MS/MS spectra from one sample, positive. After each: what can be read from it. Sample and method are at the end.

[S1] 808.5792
mid-size peaks (10–50 %):
184.0731	603.5339	808.5828 [C44H84NNaO8P+ (precursor)]
big peaks (> 50 %):
146.9817 [C2H5NaO4P+]	625.5154	749.5084 [C41H75NaO8P+]
Assignment: Tentative composition C44H84NNaO8P+. Likely class: Glycerophospholipids. Estimated probability 0.64. Observed at 21.2 min.

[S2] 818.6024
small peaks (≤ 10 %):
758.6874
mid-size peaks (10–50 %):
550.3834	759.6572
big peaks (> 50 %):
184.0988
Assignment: Tentative composition C48H85NO7P+. A better scan would help confirm this. Some main peaks are unassigned, so the spectrum may be mixed. Observed at 21.1 min.

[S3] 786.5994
mid-size peaks (10–50 %):
726.5740 [C42H81NO6P+]	727.5538
big peaks (> 50 %):
184.0385 [C11H6NO2+]
Assignment: Tentative composition C44H85NO8P+. A better scan would help confirm this. Estimated probability 0.71. Observed at 21.6 min.

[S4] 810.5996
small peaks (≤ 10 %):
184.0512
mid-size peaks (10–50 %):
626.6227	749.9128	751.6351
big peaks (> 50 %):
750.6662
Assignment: Tentative composition C46H85NO8P+. A better scan would help confirm this. Some main peaks are unassigned, so the spectrum may be mixed. Observed at 21.0 min.

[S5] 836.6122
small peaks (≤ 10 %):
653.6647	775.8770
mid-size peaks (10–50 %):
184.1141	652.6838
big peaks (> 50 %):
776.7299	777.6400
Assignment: Tentative composition C48H87NO8P+. Some main peaks are unassigned, so the spectrum may be mixed. Observed at 21.4 min.

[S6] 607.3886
mid-size peaks (10–50 %):
439.2019 [C26H32O4P+]	551.3274 [C34H48O4P+]
big peaks (> 50 %):
495.2644 [C30H40O4P+]
Assignment: Ion C38H56O4P+, likely [M+H]+ of C38H55O4P; structure open. Likely class: Organic phosphoric acids and derivatives. Estimated probability 0.88. Observed at 21.2 min.
Structure candidates for C38H55O4P [M+H]+, most likely first: CC(C)(C)c1ccc(OP(=O)(Oc2ccc(C(C)(C)C)cc2C(C)(C)C)Oc2ccc(C(C)(C)C)cc2C(C)(C)C)cc1 (in silico) 0.16; (2-tert-butylphenyl) bis(2,4-ditert-butylphenyl) phosphate, CC(C)(C)c1ccc(OP(=O)(Oc2ccccc2C(C)(C)C)Oc2ccc(C(C)(C)C)cc2C(C)(C)C)c(C(C)(C)C)c1 0.04; none of these 0.80

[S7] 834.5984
mid-size peaks (10–50 %):
774.5680	775.5479 [C45H78NO7P+•]
big peaks (> 50 %):
184.0426
Assignment: Tentative composition C48H85NO8P+. Estimated probability 0.61. Observed at 20.2 min.

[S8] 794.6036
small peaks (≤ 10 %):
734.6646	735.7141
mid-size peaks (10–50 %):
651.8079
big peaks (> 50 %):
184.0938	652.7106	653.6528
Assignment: Tentative composition C46H85NO7P+. A better scan would help confirm this. Observed at 20.8 min.

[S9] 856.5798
small peaks (≤ 10 %):
513.2368 [C27H39NaO6P+]
mid-size peaks (10–50 %):
146.9816 [C2H5NaO4P+]	651.5338	797.5084 [C45H75NaO8P+]
big peaks (> 50 %):
673.5153
Assignment: A weak lead: PC 40:6, C48H84NO8P, [M+Na]+. Estimated probability 0.61. Observed at 20.3 min.

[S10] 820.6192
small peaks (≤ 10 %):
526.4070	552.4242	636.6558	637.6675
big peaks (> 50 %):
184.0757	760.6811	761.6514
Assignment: A weak lead: PC O-40:6, C48H86NO7P, [M+H]+. Observed at 21.6 min.

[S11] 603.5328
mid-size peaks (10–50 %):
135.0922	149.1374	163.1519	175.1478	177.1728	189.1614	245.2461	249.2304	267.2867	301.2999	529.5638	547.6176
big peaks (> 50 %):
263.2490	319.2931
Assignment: Tentative composition C39H71O4+. Observed at 21.3 min.

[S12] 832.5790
small peaks (≤ 10 %):
341.3047 [C21H41O3+]	489.2368 [C25H39NaO6P+]	832.5817 [C46H84NNaO8P+ (precursor)]
mid-size peaks (10–50 %):
146.9816 [C2H5NaO4P+]	627.5338	773.5076 [C43H75NaO8P+]
big peaks (> 50 %):
649.5156
Assignment: A weak lead: PC 38:4, C46H84NO8P, [M+Na]+. Estimated probability 0.50. Observed at 20.7 min.

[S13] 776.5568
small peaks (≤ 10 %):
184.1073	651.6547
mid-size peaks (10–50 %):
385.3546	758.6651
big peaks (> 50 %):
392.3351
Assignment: Tentative composition C45H79NO7P+. Observed at 21.5 min.

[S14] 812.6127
small peaks (≤ 10 %):
185.0808 [C9H13O4+]	753.6225
mid-size peaks (10–50 %):
752.6138
big peaks (> 50 %):
184.0517
Assignment: Likely the lipid PC 38:3 (C46H86NO8P, [M+H]+). A better scan would help confirm this. Estimated probability 0.88. Observed at 21.1 min.

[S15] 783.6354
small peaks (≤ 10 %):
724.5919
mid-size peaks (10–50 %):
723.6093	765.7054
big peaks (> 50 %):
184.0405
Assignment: Tentative composition C45H88N2O6P+. A better scan would help confirm this. Observed at 20.8 min.

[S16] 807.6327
small peaks (≤ 10 %):
625.5724
mid-size peaks (10–50 %):
146.9817 [C2H5NaO4P+]	748.5608 [C42H80NNaO6P+]
big peaks (> 50 %):
624.5678
Assignment: A weak lead: SM 40:2;O2, C45H89N2O6P, [M+Na]+. Estimated probability 0.51. Observed at 22.0 min.

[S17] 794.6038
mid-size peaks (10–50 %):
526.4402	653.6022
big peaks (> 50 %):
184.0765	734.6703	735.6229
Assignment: Tentative composition C46H85NO7P+. Some main peaks are unassigned, so the spectrum may be mixed. Observed at 21.7 min.

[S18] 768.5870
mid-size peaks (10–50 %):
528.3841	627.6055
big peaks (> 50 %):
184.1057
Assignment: Tentative composition C44H83NO7P+. Some main peaks are unassigned, so the spectrum may be mixed. Observed at 20.6 min.

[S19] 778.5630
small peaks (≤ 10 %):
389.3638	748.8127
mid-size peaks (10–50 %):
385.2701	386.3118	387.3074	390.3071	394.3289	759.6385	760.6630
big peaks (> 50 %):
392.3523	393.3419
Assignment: Tentative composition C45H79NO7P+. What was isolated is the M+2 isotope of that ion. Observed at 21.6 min.

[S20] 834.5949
mid-size peaks (10–50 %):
146.9815 [C2H5NaO4P+]	629.5491	775.5228 [C43H77NaO8P+]	834.5973 [C46H86NNaO8P+ (precursor)]
big peaks (> 50 %):
651.5305
Assignment: Tentative composition C46H86NNaO8P+. Likely class: Glycerophospholipids. Estimated probability 0.59. Observed at 21.4 min.

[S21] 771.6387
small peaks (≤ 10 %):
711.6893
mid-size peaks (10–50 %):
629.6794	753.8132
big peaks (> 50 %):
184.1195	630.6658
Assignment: Tentative composition C44H88N2O6P+. A better scan would help confirm this. Observed at 21.7 min.

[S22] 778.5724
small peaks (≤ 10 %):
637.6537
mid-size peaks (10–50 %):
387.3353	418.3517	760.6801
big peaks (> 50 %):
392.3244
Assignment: Tentative composition C45H81NO7P+. A better scan would help confirm this. Some main peaks are unassigned, so the spectrum may be mixed. Observed at 22.0 min.

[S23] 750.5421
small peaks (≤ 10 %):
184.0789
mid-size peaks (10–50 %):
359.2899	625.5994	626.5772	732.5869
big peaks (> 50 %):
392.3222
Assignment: Composition C43H77NO7P+; not identified further. A better scan would help confirm this. Observed at 20.9 min.

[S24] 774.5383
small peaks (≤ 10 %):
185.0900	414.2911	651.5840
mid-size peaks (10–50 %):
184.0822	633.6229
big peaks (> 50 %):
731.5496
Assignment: Tentative composition C43H78NNaO7P+. A better scan would help confirm this. Some main peaks are unassigned, so the spectrum may be mixed. Observed at 21.9 min.

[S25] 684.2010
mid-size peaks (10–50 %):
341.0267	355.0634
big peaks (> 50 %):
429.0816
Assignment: Likely siloxane background ion. A better scan would help confirm this. Estimated probability 0.93. Observed at 21.9 min.

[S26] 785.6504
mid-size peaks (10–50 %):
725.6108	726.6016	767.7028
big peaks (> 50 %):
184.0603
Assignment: Tentative composition C45H90N2O6P+. Observed at 22.0 min.

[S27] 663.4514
small peaks (≤ 10 %):
551.3839
mid-size peaks (10–50 %):
552.3578	607.5156
big peaks (> 50 %):
608.3975 [C38H57O4P+•]
Assignment: [M+H]+ of C42H63O4P, probably Tris(2,4-di-tert-butylphenyl)phosphate, CC(C)(C)c1ccc(OP(=O)(Oc2ccc(C(C)(C)C)cc2C(C)(C)C)Oc2ccc(C(C)(C)C)cc2C(C)(C)C)c(C(C)(C)C)c1. Likely class: Organic phosphoric acids and derivatives. A better scan would help confirm this. Estimated probability 0.78. Observed at 21.2 min.
Structure candidates for C42H63O4P [M+H]+, most likely first: Tris(2,4-di-tert-butylphenyl)phosphate, CC(C)(C)c1ccc(OP(=O)(Oc2ccc(C(C)(C)C)cc2C(C)(C)C)Oc2ccc(C(C)(C)C)cc2C(C)(C)C)c(C(C)(C)C)c1 0.78; none of these 0.22

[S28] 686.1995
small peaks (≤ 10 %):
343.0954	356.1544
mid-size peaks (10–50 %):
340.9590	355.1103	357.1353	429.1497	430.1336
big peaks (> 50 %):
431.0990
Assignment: Likely siloxane background ion. A better scan would help confirm this. Estimated probability 0.93. Observed at 21.9 min.

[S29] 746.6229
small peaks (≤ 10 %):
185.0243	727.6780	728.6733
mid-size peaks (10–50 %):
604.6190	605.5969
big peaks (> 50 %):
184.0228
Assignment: Tentative composition C42H86N2O6P+. What was isolated is the M+1 isotope of that ion. Observed at 21.3 min.

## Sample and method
Organism: Homo sapiens
MS platform: LTQ Velos ETD
Run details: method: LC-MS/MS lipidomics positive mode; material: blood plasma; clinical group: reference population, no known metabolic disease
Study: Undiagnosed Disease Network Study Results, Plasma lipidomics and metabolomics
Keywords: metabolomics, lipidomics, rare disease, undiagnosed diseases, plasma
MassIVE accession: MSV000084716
